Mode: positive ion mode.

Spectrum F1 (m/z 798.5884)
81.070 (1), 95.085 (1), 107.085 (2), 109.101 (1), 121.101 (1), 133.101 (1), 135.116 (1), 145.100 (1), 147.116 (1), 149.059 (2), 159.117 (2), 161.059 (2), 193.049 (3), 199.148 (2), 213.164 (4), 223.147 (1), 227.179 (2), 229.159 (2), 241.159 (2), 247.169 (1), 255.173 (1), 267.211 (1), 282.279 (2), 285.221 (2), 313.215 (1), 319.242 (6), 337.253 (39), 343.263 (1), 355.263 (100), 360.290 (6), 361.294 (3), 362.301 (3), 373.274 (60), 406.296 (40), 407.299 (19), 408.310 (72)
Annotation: [2M+NH4]+ of C24H38O4; a weak lead is 7alpha-hydroxy-3-oxo-5beta-cholan-24-oate, CC(CCC(=O)O)C1CCC2C3C(O)CC4CC(=O)CCC4(C)C3CCC12C or something close to it. Likely class: Steroids and steroid derivatives. Another ion of the same compound would help confirm this. (p = 0.64). Retention 8.7 min.

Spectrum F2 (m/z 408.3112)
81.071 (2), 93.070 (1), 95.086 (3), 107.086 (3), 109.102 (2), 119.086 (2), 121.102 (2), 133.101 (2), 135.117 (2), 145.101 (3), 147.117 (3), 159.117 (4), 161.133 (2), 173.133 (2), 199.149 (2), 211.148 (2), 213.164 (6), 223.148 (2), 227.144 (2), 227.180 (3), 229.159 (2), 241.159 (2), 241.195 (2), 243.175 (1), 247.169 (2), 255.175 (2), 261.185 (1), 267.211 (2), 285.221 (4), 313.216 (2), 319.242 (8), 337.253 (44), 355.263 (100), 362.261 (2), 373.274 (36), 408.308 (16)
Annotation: Losses from the precursor: H2O + NH3 to 373.274. Assigned ions: 373.274 C24H37O3+, 355.263 C24H35O2+, 337.253 C24H33O+, 319.242 C24H31+, 213.164 C16H21+, 159.117 C12H15+. Likely 7alpha-hydroxy-3-oxo-5beta-cholan-24-oate, CC(CCC(=O)O)C1CCC2C3C(O)CC4CC(=O)CCC4(C)C3CCC12C or a close isomer (C24H38O4, [M+NH4]+). Likely class: Steroids and steroid derivatives. (p = 0.82). Retention 8.7 min.
Possible structures for C24H38O4 [M+NH4]+ (probability): 12alpha-hydroxy-3-oxo-5beta-cholan-24-oate, CC(CCC(=O)O)C1CCC2C3CCC4CC(=O)CCC4(C)C3CC(O)C12C (28%); 7alpha-hydroxy-3-oxo-5beta-cholan-24-oate, CC(CCC(=O)O)C1CCC2C3C(O)CC4CC(=O)CCC4(C)C3CCC12C (21%); CC(CCC(=O)O)C1CCC2C3CC(=O)C4CC(O)CCC4(C)C3CCC12C (3%); not listed (48%)

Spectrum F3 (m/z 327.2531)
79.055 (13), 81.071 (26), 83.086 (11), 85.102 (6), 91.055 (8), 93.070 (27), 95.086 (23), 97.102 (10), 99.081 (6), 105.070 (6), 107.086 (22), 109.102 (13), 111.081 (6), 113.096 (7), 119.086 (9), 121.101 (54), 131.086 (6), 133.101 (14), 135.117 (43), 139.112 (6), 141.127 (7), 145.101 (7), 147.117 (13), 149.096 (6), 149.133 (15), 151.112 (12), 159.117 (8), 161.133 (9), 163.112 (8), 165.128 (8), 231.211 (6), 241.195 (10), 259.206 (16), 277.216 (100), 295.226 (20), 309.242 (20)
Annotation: Losses from the precursor: H2O to 309.242, CH4O to 295.226. Main product ions: 277.216 C18H29O2+, 135.117 C10H15+, 121.101 C9H13+, 95.086 C7H11+, 93.070 C7H9+, 81.071 C6H9+. Ion C19H35O4+, likely [M+H]+ of C19H34O4; structure open. Likely class: Fatty Acyls. (p = 0.75). Retention 8.8 min.

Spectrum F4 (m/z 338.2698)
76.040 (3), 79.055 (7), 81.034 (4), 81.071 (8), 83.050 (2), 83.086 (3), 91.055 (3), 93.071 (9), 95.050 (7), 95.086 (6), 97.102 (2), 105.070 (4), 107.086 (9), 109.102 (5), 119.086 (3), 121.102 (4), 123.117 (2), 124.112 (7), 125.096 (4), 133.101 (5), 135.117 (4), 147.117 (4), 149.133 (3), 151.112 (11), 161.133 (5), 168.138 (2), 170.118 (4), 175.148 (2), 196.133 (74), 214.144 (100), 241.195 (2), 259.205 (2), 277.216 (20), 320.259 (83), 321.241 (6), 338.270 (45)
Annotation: Assigned ions: 320.259 C20H34NO2+, 277.216 C18H29O2+, 214.144 C11H20NO3+, 196.133 C11H18NO2+, 151.112 C10H15O+, 93.071 C7H9+. Tentatively the lipid NAE 18:3;O (C20H35NO3, [M+H]+). (p = 0.64). Retention 8.8 min.

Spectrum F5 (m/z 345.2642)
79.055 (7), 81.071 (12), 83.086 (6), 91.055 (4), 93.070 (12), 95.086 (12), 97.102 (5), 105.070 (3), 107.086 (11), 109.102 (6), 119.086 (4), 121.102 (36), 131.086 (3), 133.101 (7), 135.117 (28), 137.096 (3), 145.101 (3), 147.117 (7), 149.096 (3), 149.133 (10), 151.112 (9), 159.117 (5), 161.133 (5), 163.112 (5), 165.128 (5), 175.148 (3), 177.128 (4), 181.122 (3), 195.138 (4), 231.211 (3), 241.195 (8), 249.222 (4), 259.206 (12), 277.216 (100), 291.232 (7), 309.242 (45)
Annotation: Losses from the precursor: 2 H2O to 309.242. Tentatively the lipid FA 18:1;O3 methyl ester (C19H36O5, [M+H]+). (p = 0.51). Retention 8.8 min.

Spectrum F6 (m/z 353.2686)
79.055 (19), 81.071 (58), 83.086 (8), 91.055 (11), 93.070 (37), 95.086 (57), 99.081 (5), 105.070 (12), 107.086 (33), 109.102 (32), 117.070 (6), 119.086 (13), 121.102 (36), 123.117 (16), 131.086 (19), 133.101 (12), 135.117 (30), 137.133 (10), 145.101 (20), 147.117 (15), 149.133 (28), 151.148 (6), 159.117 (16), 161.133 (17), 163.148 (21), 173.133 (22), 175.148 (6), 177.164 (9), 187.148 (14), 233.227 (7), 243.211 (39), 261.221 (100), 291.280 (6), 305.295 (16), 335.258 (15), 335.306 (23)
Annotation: Losses from the precursor: H2O to 335.258. Tentatively the lipid MG 18:3 (C21H36O4, [M+H]+). (p = 0.57). Retention 8.8 min.

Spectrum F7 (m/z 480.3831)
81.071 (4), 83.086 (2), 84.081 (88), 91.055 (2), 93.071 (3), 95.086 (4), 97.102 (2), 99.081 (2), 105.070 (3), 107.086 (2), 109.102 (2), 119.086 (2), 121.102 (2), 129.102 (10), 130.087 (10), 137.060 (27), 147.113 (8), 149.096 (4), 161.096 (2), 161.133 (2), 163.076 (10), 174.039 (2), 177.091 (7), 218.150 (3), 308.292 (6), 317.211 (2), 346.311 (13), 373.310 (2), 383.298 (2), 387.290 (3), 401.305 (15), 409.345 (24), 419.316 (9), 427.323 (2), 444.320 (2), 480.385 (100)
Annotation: Low-mass fragments fit 147.113 C6H15N2O2+, 130.087 C6H12NO2+, 129.102 C6H13N2O+, 84.081 C5H10N+. Retention 8.8 min.

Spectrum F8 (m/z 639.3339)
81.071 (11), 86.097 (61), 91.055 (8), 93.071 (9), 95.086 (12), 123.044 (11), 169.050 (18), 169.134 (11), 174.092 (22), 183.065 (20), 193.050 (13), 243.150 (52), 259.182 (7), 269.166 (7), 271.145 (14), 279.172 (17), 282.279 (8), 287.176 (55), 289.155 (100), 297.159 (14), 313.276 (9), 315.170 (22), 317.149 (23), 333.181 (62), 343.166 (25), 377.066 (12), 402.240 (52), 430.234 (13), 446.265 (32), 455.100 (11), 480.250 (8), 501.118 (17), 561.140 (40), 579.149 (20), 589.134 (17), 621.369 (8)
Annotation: Low-mass fragments fit 169.134 C9H17N2O+, 123.044 C7H7O2+, 95.086 C7H11+, 86.097 C5H12N+. Retention 8.8 min.

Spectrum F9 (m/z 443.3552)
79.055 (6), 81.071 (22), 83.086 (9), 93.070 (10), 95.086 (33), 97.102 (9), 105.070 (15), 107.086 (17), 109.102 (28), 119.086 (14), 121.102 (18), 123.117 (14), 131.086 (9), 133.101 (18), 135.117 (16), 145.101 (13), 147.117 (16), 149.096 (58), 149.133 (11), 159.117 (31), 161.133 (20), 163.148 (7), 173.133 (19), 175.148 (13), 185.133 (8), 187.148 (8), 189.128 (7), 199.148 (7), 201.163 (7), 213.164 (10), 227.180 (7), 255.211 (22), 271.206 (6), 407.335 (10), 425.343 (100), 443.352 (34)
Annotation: Losses from the precursor: 2 H2O to 407.335. Low-mass fragments fit 159.117 C12H15+, 149.096 C10H13O+, 109.102 C8H13+, 95.086 C7H11+, 81.071 C6H9+. Retention 8.9 min.

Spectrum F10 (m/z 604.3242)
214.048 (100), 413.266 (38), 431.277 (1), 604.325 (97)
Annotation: Fragment formulas: 413.266 C24H38NaO4+, 214.048 C10H9NNaO3+. Tentative composition C34H47NNaO7+. (p = 0.64). Retention 8.9 min.
Possible structures for C34H47NO7 [M+Na]+ (probability): CC(CCC(=O)O)C1CCC2C3C(O)CC4CC(OC(=O)CC5C(=O)Nc6ccccc65)CCC4(C)C3CC(O)C12C (in silico) (23%); not listed (77%)

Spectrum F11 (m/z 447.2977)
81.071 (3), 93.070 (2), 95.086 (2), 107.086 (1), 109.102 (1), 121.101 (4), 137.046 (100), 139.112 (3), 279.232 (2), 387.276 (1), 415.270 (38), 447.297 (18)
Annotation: Ranked ion formulas (unconfirmed): C24H39N4O4+ 0.11. Retention 8.9 min.

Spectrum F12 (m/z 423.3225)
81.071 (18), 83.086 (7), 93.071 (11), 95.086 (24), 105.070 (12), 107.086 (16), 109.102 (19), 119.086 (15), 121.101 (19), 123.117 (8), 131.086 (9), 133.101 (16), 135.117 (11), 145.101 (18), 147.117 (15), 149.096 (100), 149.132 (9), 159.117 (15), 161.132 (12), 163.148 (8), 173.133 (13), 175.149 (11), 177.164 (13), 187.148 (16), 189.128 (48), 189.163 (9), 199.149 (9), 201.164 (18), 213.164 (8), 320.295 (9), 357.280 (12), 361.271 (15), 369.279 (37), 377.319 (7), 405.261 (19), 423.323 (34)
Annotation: Low-mass fragments fit 149.096 C10H13O+, 145.101 C11H13+, 121.101 C9H13+, 109.102 C8H13+, 95.086 C7H11+. Retention 8.9 min.

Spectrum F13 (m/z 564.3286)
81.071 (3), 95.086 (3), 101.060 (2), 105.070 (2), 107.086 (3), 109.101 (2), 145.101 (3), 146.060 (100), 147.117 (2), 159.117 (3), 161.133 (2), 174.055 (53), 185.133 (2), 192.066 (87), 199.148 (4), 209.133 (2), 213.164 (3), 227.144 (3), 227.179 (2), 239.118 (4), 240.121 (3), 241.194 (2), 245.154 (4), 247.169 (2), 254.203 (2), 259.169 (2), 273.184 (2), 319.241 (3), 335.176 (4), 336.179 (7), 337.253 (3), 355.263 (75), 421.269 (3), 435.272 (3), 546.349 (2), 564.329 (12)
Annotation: Ranked ion formulas (unconfirmed): C29H46N3O8+ 0.17. Retention 8.9 min.

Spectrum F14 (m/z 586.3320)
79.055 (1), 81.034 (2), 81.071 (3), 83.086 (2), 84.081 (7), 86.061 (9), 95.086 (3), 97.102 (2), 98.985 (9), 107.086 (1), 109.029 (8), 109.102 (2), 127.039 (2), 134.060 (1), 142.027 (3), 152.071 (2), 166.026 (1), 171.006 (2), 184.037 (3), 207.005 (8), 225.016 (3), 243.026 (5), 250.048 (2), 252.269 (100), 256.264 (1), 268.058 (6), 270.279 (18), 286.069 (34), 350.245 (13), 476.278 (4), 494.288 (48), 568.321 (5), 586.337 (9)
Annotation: Tentative composition C26H53NO11P+. This scan alone may not settle the call. (p = 0.52). Retention 8.9 min.

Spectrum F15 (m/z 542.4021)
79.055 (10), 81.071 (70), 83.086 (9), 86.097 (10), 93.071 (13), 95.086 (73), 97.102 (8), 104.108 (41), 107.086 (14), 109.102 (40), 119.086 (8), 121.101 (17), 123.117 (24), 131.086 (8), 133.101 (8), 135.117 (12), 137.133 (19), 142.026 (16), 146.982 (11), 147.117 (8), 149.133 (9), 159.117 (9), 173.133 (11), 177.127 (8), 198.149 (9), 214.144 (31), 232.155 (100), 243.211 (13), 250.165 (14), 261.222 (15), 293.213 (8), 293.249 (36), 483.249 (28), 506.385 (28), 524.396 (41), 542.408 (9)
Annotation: Low-mass fragments fit 123.117 C9H15+, 109.102 C8H13+, 104.108 C5H14NO+, 95.086 C7H11+, 81.071 C6H9+. Retention 9.0 min.

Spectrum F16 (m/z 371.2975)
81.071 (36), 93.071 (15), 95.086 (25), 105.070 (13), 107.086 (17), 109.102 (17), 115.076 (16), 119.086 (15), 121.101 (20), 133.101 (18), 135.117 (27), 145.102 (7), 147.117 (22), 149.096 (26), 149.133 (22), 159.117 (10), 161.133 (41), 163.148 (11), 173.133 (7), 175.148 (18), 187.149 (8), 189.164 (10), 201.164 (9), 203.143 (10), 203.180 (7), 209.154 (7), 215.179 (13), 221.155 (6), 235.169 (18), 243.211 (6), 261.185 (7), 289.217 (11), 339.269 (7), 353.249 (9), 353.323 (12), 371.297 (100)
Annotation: Low-mass fragments fit 161.133 C12H17+, 149.096 C10H13O+, 135.117 C10H15+, 95.086 C7H11+, 81.071 C6H9+. Retention 9.0 min.

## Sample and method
Sample origin: Mus musculus
Instrument: Q Exactive
Study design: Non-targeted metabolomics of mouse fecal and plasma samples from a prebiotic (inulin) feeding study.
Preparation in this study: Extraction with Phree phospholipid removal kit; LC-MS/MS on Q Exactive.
Run details: treatment: inulin prebiotic; material: feces; extract: Phree phospholipid removal kit
Study: Plasma and Fecal Samples
Keywords: metabolomics, plasma
